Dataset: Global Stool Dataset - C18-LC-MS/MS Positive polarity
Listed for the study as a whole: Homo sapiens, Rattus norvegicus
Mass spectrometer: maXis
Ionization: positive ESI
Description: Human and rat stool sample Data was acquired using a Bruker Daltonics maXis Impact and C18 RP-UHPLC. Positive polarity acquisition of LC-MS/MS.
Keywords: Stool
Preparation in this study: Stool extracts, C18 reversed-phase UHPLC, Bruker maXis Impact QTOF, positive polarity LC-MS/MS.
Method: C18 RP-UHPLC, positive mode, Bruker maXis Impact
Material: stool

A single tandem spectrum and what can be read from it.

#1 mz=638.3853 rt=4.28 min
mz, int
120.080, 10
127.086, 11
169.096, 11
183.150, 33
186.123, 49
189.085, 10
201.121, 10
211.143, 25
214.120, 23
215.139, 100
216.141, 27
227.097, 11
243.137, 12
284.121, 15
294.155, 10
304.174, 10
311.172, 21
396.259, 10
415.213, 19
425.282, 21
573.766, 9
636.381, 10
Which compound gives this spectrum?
Likely formula C30H51N7O8 ([M+H]+, ion C30H52N7O8+). Class: Polypeptides. This scan alone may not settle the call. Estimated probability 0.86.
Peaks:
  425.282 = C19H41N2O8+
  243.137 = C16H19O2+
  227.097 = C5H15N4O6+
  215.139 = C10H19N2O3+
  211.143 = C11H19N2O2+
  189.085 = C7H13N2O4+
  186.123 = C8H16N3O2+
  169.096 = C8H13N2O2+
  127.086 = C6H11N2O+
  120.080 = C8H10N+
